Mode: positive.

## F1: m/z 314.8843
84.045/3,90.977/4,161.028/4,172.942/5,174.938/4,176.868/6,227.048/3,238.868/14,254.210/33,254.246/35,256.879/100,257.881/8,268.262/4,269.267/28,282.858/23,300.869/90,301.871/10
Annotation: Reads as inorganic or metal-containing ion. (p = 0.80). Eluted at 9.4 min.

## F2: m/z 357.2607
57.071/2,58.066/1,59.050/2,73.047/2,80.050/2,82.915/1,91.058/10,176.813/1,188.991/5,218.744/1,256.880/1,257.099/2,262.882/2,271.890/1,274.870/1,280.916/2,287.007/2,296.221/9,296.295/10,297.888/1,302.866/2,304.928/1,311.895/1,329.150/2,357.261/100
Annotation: Small ions: 80.050 C5H6N+, 58.066 C3H8N+, 57.071 C4H9+. Eluted at 9.9 min.

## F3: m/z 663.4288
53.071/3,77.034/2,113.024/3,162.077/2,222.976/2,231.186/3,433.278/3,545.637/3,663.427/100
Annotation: Tentative composition C32H64NaO12+. Another ion of the same compound would help confirm this. Eluted at 10.1 min.

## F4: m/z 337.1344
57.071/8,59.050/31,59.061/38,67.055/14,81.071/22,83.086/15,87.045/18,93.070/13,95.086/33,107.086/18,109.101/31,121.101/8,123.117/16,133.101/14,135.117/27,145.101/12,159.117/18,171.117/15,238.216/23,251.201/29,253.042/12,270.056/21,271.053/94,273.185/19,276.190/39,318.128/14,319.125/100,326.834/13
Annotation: Mass differences fit H2O to 319.125. Small ions: 135.117 C10H15+, 109.101 C8H13+, 95.086 C7H11+. Eluted at 10.6 min.

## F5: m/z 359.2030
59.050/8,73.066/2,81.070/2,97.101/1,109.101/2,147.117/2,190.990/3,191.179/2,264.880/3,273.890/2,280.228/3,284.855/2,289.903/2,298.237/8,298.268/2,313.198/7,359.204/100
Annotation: Mass differences fit CH2O2 to 313.198. Small ions: 109.101 C8H13+, 81.070 C6H9+, 59.050 C3H7O+. Eluted at 10.7 min.

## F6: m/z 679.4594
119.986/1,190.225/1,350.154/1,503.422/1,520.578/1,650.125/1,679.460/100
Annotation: Ion formula C33H68NaO12+; adduct and structure open. Another ion of the same compound would help confirm this. Eluted at 12.0 min.

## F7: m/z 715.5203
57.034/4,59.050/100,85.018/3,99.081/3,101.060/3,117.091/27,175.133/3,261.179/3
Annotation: Fragment formulas: 117.091 C6H13O2+, 59.050 C3H7O+, 57.034 C3H5O+. Likely PPG (12), CC(O)COC(C)COC(C)COC(C)COC(C)COC(C)COC(C)COC(C)COC(C)COC(C)COC(C)COC(C)CO (C36H74O13, [M+H]+). Class: Organooxygen compounds. (p = 0.89). Eluted at 12.2 min.
Candidates for C36H74O13 [M+H]+, with the chance of each: PPG (12), CC(O)COC(C)COC(C)COC(C)COC(C)COC(C)COC(C)COC(C)COC(C)COC(C)COC(C)COC(C)CO: 0.89 | other: 0.11

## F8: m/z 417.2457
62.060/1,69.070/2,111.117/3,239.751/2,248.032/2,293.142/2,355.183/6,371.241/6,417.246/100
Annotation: Mass differences fit CH2O2 to 371.241. Small ions: 111.117 C8H15+, 69.070 C5H9+, 62.060 C2H8NO+. Eluted at 13.0 min.

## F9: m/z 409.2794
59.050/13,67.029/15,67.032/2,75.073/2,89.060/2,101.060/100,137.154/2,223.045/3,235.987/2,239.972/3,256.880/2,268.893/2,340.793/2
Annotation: Likely formula C20H40O8 ([M+H]+, ion C20H41O8+). A better scan would help confirm this. (p = 0.74). Eluted at 13.5 min.

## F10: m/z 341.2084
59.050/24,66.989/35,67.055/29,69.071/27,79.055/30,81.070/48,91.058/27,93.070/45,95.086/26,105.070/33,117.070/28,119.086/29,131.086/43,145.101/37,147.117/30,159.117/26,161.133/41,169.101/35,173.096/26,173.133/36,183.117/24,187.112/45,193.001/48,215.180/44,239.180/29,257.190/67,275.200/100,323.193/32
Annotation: Tentative composition C20H30NaO3+. The call may need more than this one scan. (p = 0.52). Eluted at 13.6 min.

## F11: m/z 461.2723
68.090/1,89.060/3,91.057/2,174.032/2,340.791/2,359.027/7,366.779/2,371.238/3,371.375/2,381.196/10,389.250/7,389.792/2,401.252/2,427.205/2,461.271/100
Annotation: Mass differences fit C2H4O2 to 401.252. Small ions: 89.060 C4H9O2+. Eluted at 13.6 min.

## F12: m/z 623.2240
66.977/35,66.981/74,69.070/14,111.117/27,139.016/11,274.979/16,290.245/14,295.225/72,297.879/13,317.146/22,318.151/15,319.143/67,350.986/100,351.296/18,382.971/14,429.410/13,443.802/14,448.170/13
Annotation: Small ions: 111.117 C8H15+, 69.070 C5H9+. Eluted at 14.0 min.

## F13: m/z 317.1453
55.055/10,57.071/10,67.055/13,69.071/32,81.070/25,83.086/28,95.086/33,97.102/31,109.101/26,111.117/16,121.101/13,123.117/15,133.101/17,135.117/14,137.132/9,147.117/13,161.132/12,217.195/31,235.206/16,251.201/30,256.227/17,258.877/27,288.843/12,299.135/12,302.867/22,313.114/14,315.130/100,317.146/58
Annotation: Candidate ion formulas, none certain: C21H18FN2+, score 0.64. Top candidate: [M+H]+ of C21H17FN2. Under C21H18FN2+: peaks explained: 133.101 C10H13+, 121.101 C9H13+, 95.086 C7H11+, 83.086 C6H11+, 81.070 C6H9+, 69.071 C5H9+. Eluted at 14.0 min.

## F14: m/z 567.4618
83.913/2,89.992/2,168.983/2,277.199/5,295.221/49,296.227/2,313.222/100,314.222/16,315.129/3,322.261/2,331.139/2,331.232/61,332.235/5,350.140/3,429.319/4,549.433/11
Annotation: Tentative composition C32H64NaO6+. Another ion of the same compound would help confirm this. Some main peaks are unassigned, so the spectrum may be mixed. Eluted at 14.1 min.

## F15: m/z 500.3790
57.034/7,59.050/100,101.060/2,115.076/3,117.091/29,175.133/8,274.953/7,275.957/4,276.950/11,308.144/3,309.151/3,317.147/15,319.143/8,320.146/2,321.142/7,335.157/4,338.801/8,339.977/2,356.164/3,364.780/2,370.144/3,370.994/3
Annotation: Tentatively PPG (8), CC(O)COC(C)COC(C)COC(C)COC(C)COC(C)COC(C)COC(C)CO (C24H50O9, [M+NH4]+). Class: Organooxygen compounds. A better scan would help confirm this. (p = 0.68). Eluted at 14.1 min.
Candidates for C24H50O9 [M+NH4]+, with the chance of each: PPG (8), CC(O)COC(C)COC(C)COC(C)COC(C)COC(C)COC(C)COC(C)CO: 0.68 | CC(O)COC(C)COC(C)COC(C)COCC(C)OCC(C)OCC(C)OCC(C)O: 0.09 | other: 0.23

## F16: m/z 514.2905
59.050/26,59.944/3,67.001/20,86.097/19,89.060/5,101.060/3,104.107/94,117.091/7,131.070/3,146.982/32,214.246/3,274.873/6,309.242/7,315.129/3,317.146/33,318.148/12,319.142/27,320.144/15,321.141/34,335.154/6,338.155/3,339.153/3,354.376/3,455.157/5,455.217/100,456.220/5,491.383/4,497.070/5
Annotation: Probably LPC 16:2, C24H46NO7P, as [M+Na]+. A better scan would help confirm this. (p = 0.71). Eluted at 14.2 min.

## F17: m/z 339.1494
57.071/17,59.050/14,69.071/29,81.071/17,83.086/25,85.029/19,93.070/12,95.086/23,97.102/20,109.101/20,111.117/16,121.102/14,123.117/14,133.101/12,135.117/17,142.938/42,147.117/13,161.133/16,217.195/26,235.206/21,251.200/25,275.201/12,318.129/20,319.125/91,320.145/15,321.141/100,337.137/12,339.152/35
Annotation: Small ions: 95.086 C7H11+, 83.086 C6H11+, 69.071 C5H9+. Eluted at 14.3 min.

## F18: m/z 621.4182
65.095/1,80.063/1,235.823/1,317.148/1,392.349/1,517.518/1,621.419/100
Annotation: Tentative composition C30H62NaO11+. Another ion of the same compound would help confirm this. Eluted at 14.4 min.

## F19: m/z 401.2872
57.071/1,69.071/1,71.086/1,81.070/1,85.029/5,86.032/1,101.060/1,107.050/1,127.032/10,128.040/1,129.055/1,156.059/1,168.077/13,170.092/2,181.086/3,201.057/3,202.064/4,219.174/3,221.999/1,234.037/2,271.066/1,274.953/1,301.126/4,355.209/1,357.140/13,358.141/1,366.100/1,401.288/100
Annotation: Small ions: 85.029 C4H5O2+, 69.071 C5H9+, 57.071 C4H9+. Eluted at 14.4 min.

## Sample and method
Species: Bathymodiolus puteoserpentis
MS platform: Q Exactive
Preparation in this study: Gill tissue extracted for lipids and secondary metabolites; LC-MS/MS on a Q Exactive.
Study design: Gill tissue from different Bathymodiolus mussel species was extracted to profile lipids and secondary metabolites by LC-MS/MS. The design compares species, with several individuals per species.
Material: gill tissue
Title: Bathymodiolus comp
Tags: metabolomics
MassIVE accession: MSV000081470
